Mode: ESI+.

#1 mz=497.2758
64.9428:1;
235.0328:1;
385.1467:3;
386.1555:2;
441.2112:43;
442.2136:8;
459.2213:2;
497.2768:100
Tentative composition C26H34N8NaO+. This scan alone may not settle the call. RT = 5.7 min.
Peak formulas, by exact mass: m/z 441.2112 C22H26N8NaO+ (loss of C4H8) | m/z 497.2768 precursor

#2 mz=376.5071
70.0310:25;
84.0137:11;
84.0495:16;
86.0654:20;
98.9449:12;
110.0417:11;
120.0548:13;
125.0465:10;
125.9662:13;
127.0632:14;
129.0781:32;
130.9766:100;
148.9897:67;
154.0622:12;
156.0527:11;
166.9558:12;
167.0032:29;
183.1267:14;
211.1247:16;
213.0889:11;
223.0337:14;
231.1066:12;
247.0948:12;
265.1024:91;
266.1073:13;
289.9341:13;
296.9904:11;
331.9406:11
Likely inorganic or metal-containing ion. This scan alone may not settle the call. RT = 3.2 min

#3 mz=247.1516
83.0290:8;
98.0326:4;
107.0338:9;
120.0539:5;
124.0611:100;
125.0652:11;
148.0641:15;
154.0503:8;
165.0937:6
No annotation. RT = 6.1 min

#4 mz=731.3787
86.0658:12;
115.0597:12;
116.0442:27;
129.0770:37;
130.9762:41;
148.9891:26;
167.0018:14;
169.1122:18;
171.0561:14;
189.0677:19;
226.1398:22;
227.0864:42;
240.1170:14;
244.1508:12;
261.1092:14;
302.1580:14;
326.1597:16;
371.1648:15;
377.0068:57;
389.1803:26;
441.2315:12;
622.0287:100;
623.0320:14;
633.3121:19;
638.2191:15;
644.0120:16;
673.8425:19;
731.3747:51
No confident match or formula. RT = 3.0 min

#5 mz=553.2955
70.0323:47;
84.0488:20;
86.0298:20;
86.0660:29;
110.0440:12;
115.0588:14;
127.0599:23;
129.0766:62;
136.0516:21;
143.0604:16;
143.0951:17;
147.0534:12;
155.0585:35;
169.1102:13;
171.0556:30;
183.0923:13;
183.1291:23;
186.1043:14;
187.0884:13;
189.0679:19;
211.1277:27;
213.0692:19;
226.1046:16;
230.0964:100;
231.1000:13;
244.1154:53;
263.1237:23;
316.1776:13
Low-mass fragments fit 143.0604 C9H7N2+. RT = 2.8 min

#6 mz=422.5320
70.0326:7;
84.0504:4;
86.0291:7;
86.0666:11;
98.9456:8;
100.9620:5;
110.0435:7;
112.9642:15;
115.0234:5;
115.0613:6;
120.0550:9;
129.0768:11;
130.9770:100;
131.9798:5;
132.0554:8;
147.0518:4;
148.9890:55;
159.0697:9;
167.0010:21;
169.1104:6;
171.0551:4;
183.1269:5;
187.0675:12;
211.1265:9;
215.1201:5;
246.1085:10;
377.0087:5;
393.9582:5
Likely inorganic or metal-containing ion. RT = 2.8 min

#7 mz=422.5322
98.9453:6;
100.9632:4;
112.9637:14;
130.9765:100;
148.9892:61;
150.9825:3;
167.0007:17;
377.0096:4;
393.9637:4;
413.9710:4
Likely inorganic or metal-containing ion. RT = 3.9 min

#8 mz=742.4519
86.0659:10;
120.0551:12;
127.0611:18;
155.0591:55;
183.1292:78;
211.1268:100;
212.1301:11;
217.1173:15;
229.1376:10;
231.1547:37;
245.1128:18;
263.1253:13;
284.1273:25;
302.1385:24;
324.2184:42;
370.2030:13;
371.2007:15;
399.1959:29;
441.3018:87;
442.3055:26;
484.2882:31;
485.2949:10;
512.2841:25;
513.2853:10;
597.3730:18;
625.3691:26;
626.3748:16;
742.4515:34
Tentative composition C38H60N7O8+. The call may need more than this one scan. RT = 3.5 min.
Peak formulas, by exact mass: m/z 120.0551 C6H6N3+ | m/z 127.0611 C4H7N4O+ | m/z 245.1128 C10H17N2O5+ | m/z 263.1253 C11H15N6O2+ | m/z 284.1273 C17H18NO3+ | m/z 302.1385 C17H20NO4+ | m/z 324.2184 C19H26N5+ | m/z 370.2030 C23H24N5+ | m/z 371.2007 C26H27O2+ | m/z 399.1959 C27H27O3+ | m/z 484.2882 C21H38N7O6+ | m/z 485.2949 C21H39N7O6+• | m/z 597.3730 C29H51N5O8+• | m/z 625.3691 C33H49N6O6+ | m/z 742.4515 precursor
Ranked candidates for C38H59N7O8 [M+H]+: CCC(C)C(NC(=O)C(NC(=O)C1CCCN1C(=O)C(Cc1ccccc1)NC(=O)C1CCCN1C(=O)CN)C(C)CC)C(=O)NC(C(=O)O)C(C)C: 11% | CCC(C)C(NC(=O)C1CCCN1C(=O)C(Cc1ccccc1)NC(=O)C1CCCN1C(=O)CN)C(=O)NC(CC(C)C)C(=O)NC(C(=O)O)C(C)C: 6% | none of these: 83%

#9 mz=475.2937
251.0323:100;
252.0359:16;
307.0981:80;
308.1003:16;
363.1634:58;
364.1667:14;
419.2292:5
Tentative composition C26H35N8O+. Another ion of the same compound would help confirm this. Much of the strong signal is not assigned to this ion. RT = 5.7 min

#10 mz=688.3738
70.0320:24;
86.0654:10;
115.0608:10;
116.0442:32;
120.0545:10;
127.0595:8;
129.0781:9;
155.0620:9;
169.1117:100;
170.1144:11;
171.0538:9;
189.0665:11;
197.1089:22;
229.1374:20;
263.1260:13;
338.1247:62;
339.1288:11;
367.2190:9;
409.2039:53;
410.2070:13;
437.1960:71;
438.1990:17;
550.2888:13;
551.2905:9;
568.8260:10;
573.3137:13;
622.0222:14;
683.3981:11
No confident match or formula. RT = 3.4 min

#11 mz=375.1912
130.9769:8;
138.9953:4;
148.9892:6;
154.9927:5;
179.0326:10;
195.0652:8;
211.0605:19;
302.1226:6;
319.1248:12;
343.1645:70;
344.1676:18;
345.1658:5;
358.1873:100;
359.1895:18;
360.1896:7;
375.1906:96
Tentative composition C20H27N2O5+. Another ion of the same compound would help confirm this. RT = 4.6 min

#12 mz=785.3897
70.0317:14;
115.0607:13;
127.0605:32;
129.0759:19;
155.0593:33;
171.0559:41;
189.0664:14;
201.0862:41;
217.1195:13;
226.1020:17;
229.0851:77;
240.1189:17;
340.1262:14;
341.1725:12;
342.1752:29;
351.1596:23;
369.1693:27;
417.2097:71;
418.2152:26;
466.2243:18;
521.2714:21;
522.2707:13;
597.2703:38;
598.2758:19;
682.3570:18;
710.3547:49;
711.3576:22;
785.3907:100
Precursor loses C2H5NO2 to 710.3547. RT = 2.7 min

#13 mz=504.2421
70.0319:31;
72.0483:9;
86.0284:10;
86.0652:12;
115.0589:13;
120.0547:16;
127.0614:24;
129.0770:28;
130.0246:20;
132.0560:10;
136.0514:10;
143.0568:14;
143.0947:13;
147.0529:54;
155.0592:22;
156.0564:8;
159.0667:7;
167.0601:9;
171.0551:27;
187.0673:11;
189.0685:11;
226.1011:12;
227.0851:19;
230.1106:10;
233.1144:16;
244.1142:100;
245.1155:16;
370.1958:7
Low-mass fragments fit 159.0667 C8H7N4+, 132.0560 C7H6N3+. RT = 2.5 min

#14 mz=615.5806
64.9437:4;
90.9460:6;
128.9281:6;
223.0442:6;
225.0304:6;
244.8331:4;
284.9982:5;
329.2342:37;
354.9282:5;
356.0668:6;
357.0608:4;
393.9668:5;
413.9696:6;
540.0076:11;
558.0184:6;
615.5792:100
Likely inorganic or metal-containing ion. This scan alone may not settle the call. RT = 6.6 min

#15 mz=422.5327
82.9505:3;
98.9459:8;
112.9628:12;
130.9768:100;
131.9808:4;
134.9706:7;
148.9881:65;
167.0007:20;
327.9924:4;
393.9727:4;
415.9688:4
Likely inorganic or metal-containing ion. RT = 4.4 min

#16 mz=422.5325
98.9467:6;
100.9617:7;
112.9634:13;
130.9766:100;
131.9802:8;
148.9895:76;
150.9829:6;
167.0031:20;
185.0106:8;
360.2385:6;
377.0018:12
Likely inorganic or metal-containing ion. RT = 5.0 min

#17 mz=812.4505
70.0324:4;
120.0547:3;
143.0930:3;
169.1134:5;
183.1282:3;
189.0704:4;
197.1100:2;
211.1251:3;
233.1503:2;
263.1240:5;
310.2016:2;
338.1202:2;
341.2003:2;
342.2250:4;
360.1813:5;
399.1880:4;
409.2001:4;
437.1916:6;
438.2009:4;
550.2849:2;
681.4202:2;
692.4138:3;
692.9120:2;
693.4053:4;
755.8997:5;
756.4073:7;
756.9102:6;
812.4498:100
Low-mass fragments fit 143.0930 C5H11N4O+. RT = 3.7 min

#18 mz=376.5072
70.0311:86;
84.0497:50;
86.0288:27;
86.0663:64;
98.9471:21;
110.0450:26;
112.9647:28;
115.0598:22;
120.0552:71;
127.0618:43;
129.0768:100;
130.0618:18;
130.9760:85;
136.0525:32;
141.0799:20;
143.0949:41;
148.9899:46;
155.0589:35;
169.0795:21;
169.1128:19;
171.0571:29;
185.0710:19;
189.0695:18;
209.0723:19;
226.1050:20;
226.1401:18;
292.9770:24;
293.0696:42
Likely inorganic or metal-containing ion. This scan alone may not settle the call. RT = 2.5 min

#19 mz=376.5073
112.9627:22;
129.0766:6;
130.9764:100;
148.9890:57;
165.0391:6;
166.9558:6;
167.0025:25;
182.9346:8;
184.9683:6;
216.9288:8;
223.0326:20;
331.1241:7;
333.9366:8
Likely inorganic or metal-containing ion. This scan alone may not settle the call. RT = 3.8 min

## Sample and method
Species named by the depositors: Skin microbe isolates
Instrument: impact HD
Sample metadata: medium: TSB; setting: human skin isolate; extract: SPE HLB, 100% MeOH elution; material: culture extract of skin isolate
Title: Human Skin Microbiome Isolates
